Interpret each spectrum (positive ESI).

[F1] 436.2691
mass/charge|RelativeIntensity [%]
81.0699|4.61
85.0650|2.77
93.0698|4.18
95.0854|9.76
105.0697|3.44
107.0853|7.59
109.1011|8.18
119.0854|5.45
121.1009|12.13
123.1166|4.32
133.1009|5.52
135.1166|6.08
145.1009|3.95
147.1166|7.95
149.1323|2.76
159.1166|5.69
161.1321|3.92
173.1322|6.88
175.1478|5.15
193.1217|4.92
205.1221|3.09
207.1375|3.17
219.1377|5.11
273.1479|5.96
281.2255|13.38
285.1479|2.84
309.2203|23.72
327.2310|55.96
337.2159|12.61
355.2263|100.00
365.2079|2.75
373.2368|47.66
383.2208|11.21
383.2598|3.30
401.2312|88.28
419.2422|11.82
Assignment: [M+NH4]+ of C24H34O6; a weak lead is CC(C)C1=CC23CCC4C(C)(C(=O)O)CCCC4(C)C2CC1C(C(=O)O)C3C(=O)O or something close to it. Confidence 0.51. Elutes at 9.4 min.
Possible structures for C24H34O6 [M+NH4]+ (probability): CC(C)C1=CC23CCC4C(C)(C(=O)O)CCCC4(C)C2CC1C(C(=O)O)C3C(=O)O: 0.36; CC(C)C1=CC23CCC4C(C)(C(=O)O)CCCC4(C)C2CC1C(OC=O)C3C(=O)O: 0.06; CC(C)C12C=C3C(CC4C(C)(C(=O)O)CCCC4(C)C3CC1)C(C(=O)O)C2C(=O)O: 0.04; not listed: 0.54
Fragment ions: m/z 81.0699 C6H9+; m/z 93.0698 C7H9+; m/z 95.0854 C7H11+; m/z 107.0853 C8H11+; m/z 109.1011 C8H13+; m/z 119.0854 C9H11+; m/z 123.1166 C9H15+; m/z 135.1166 C10H15+; m/z 173.1322 C13H17+; m/z 175.1478 C13H19+; m/z 193.1217 C12H17O2+; m/z 219.1377 C14H19O2+; m/z 273.1479 C17H21O3+ loss of C7H17NO3; m/z 281.2255 C21H29+ loss of C3H9NO6; m/z 309.2203 C22H29O+ loss of C2H9NO5; m/z 327.2310 C22H31O2+ loss of C2H7NO4; m/z 337.2159 C23H29O2+ loss of CH9NO4; m/z 355.2263 C23H31O3+ loss of CH7NO3; m/z 373.2368 C23H33O4+ loss of CH5NO2; m/z 383.2208 C24H31O4+ loss of 2 H2O + NH3; m/z 401.2312 C24H33O5+ loss of H2O + NH3; m/z 419.2422 C24H35O6+ loss of NH3

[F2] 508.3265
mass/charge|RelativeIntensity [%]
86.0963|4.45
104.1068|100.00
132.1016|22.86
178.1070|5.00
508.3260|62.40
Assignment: [M+H]+ of C28H45NO7; probably CCC=CCC=CCC=CCC=CCC=CCC(=O)OCC(O)COC(OCC[N+](C)(C)C)C(=O)[O-] or a near isomer. Confidence 0.71. Elutes at 9.5 min.
Possible structures for C28H45NO7 [M+H]+ (probability): CCC=CCC=CCC=CCC=CCC=CCC(=O)OCC(O)COC(OCC[N+](C)(C)C)C(=O)[O-]: 0.71; not listed: 0.29
Fragment ions: m/z 86.0963 C5H12N+; m/z 104.1068 C5H14NO+; m/z 132.1016 C6H14NO2+; m/z 178.1070 C7H16NO4+; m/z 508.3260 precursor

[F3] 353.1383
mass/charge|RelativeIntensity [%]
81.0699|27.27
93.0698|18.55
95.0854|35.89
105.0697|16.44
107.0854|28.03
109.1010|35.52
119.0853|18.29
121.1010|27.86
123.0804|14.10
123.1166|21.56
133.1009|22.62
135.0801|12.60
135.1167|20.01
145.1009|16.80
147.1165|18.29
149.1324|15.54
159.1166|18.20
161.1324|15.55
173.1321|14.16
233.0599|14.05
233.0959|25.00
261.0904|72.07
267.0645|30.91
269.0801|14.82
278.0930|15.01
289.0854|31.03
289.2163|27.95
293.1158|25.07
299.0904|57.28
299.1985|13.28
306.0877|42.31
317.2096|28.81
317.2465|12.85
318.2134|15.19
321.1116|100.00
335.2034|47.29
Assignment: Ion formula probably C21H21O5+. Confidence 0.79. Elutes at 9.5 min.
Fragment ions: m/z 81.0699 C6H9+; m/z 93.0698 C7H9+; m/z 95.0854 C7H11+; m/z 105.0697 C8H9+; m/z 107.0854 C8H11+; m/z 109.1010 C8H13+; m/z 119.0853 C9H11+; m/z 123.0804 C8H11O+; m/z 123.1166 C9H15+; m/z 135.0801 C9H11O+; m/z 135.1167 C10H15+; m/z 173.1321 C13H17+ loss of C8H4O5; m/z 233.0599 C16H9O2+ loss of C5H12O3; m/z 233.0959 C17H13O+ loss of C4H8O4; m/z 261.0904 C18H13O2+ loss of C3H8O3; m/z 267.0645 C16H11O4+ loss of C5H10O; m/z 269.0801 C16H13O4+ loss of C5H8O; m/z 278.0930 C18H14O3+•; m/z 289.0854 C19H13O3+ loss of C2H8O2; m/z 293.1158 C19H17O3+ loss of C2H4O2; m/z 299.0904 C17H15O5+ loss of C4H6; m/z 306.0877 C19H14O4+•; m/z 321.1116 C20H17O4+ loss of CH4O

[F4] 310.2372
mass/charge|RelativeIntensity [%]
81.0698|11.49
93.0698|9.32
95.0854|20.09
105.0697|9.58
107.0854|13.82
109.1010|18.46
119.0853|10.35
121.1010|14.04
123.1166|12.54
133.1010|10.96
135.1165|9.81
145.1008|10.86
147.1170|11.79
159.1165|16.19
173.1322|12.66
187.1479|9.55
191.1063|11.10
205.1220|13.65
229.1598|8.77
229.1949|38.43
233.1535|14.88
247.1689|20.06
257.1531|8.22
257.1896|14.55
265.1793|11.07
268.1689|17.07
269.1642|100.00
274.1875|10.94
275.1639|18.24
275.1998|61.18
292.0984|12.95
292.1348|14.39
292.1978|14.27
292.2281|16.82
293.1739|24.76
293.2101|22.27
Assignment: C18H32NO3+; most likely C18H28O3 as [M+NH4]+. No structure assigned. Confidence 0.94. Elutes at 9.5 min.
Fragment ions: m/z 81.0698 C6H9+; m/z 93.0698 C7H9+; m/z 95.0854 C7H11+; m/z 105.0697 C8H9+; m/z 107.0854 C8H11+; m/z 109.1010 C8H13+; m/z 119.0853 C9H11+ loss of C9H21NO3; m/z 123.1166 C9H15+ loss of C9H17NO3; m/z 135.1165 C10H15+ loss of C8H17NO3; m/z 229.1949 C17H25+ loss of CH7NO3; m/z 233.1535 C15H21O2+ loss of C3H11NO; m/z 247.1689 C16H23O2+ loss of C2H9NO; m/z 257.1896 C18H25O+ loss of 2 H2O + NH3; m/z 265.1793 C16H25O3+ loss of C2H7N; m/z 275.1998 C18H27O2+ loss of H2O + NH3; m/z 293.2101 C18H29O3+ loss of NH3

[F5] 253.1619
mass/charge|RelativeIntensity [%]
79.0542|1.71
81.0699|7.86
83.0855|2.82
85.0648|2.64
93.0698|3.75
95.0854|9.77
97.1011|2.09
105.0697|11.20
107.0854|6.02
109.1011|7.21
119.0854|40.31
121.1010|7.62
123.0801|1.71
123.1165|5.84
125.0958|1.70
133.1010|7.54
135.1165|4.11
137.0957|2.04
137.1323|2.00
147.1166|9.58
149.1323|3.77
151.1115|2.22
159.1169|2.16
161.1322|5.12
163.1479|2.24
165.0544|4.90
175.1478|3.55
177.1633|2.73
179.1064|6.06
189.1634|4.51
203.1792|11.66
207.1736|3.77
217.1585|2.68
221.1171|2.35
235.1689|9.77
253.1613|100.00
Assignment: Ion formula probably C15H25OS+. Confidence 0.58. Elutes at 9.5 min.
Fragment ions: m/z 79.0542 C6H7+ loss of C9H18OS; m/z 81.0699 C6H9+ loss of C9H16OS; m/z 83.0855 C6H11+ loss of C9H14OS; m/z 85.0648 C5H9O+ loss of C10H16S; m/z 93.0698 C7H9+ loss of C8H16OS; m/z 95.0854 C7H11+ loss of C8H14OS; m/z 97.1011 C7H13+ loss of C8H12OS; m/z 105.0697 C8H9+ loss of C7H16OS; m/z 107.0854 C8H11+ loss of C7H14OS; m/z 109.1011 C8H13+ loss of C7H12OS; m/z 119.0854 C9H11+ loss of C6H14OS; m/z 123.0801 C8H11O+ loss of C7H14S; m/z 123.1165 C9H15+ loss of C6H10OS; m/z 125.0958 C8H13O+ loss of C7H12S; m/z 135.1165 C10H15+ loss of C5H10OS; m/z 137.0957 C9H13O+ loss of C6H12S; m/z 137.1323 C10H17+ loss of C5H8OS; m/z 149.1323 C11H17+ loss of C4H8OS; m/z 151.1115 C10H15O+ loss of C5H10S; m/z 161.1322 C12H17+ loss of C3H8OS; m/z 163.1479 C12H19+ loss of C3H6OS; m/z 175.1478 C13H19+ loss of C2H6OS; m/z 177.1633 C13H21+ loss of C2H4OS; m/z 189.1634 C14H21+ loss of CH4OS; m/z 203.1792 C15H23+ loss of H2OS; m/z 207.1736 C14H23O+ loss of CH2S; m/z 217.1585 C15H21O+ loss of H4S; m/z 253.1613 precursor

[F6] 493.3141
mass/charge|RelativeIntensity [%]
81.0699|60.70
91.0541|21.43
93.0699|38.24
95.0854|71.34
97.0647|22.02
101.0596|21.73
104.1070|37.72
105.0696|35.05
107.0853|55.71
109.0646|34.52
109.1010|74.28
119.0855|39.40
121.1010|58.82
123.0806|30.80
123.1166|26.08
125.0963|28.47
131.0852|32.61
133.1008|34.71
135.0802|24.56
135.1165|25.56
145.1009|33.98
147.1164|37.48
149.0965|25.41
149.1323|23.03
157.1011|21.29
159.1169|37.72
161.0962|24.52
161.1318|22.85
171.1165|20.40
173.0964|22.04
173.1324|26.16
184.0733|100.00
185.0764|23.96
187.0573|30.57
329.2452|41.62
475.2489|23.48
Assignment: Low-mass fragments fit 173.1324 C13H17+, 171.1165 C13H15+, 161.1318 C12H17+, 157.1011 C12H13+, 149.1323 C11H17+, 135.1165 C10H15+, 135.0802 C9H11O+, 131.0852 C10H11+, 125.0963 C8H13O+, 123.1166 C9H15+, 123.0806 C8H11O+, 119.0855 C9H11+, 109.1010 C8H13+, 109.0646 C7H9O+, 107.0853 C8H11+, 105.0696 C8H9+, 104.1070 C5H14NO+, 101.0596 C5H9O2+, 97.0647 C6H9O+, 95.0854 C7H11+, 93.0699 C7H9+, 91.0541 C7H7+, 81.0699 C6H9+. Elutes at 9.5 min.

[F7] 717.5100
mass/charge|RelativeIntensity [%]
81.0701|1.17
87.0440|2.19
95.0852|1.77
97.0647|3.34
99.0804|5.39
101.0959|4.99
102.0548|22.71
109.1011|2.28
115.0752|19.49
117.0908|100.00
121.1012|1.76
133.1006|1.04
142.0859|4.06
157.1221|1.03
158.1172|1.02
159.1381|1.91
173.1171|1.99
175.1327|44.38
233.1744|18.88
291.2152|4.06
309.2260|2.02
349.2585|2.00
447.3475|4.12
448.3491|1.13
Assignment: Low-mass fragments fit 117.0908 C6H13O2+, 115.0752 C6H11O2+, 102.0548 C4H8NO2+, 99.0804 C6H11O+. Elutes at 9.5 min.

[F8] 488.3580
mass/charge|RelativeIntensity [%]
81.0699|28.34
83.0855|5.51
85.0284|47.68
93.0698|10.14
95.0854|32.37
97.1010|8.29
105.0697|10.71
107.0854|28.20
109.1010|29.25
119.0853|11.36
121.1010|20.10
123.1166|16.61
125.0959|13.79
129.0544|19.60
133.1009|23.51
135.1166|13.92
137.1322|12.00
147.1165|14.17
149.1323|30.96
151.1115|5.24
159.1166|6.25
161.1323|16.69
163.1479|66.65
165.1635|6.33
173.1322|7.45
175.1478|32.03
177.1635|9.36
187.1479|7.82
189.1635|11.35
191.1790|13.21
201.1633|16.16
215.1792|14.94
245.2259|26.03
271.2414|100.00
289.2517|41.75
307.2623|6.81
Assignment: C26H50NO7+; most likely C26H46O7 as [M+NH4]+. No structure assigned. Confidence 0.96. Elutes at 9.5 min.
Fragment ions: m/z 81.0699 C6H9+; m/z 83.0855 C6H11+; m/z 85.0284 C4H5O2+; m/z 93.0698 C7H9+; m/z 95.0854 C7H11+; m/z 97.1010 C7H13+; m/z 105.0697 C8H9+; m/z 107.0854 C8H11+; m/z 109.1010 C8H13+; m/z 119.0853 C9H11+; m/z 123.1166 C9H15+; m/z 125.0959 C8H13O+; m/z 129.0544 C6H9O3+; m/z 135.1166 C10H15+; m/z 137.1322 C10H17+; m/z 149.1323 C11H17+; m/z 151.1115 C10H15O+; m/z 161.1323 C12H17+; m/z 163.1479 C12H19+; m/z 165.1635 C12H21+; m/z 173.1322 C13H17+; m/z 175.1478 C13H19+; m/z 177.1635 C13H21+; m/z 187.1479 C14H19+; m/z 189.1635 C14H21+; m/z 191.1790 C14H23+; m/z 201.1633 C15H21+; m/z 215.1792 C16H23+; m/z 245.2259 C18H29+; m/z 307.2623 C20H35O2+ loss of C6H15NO5
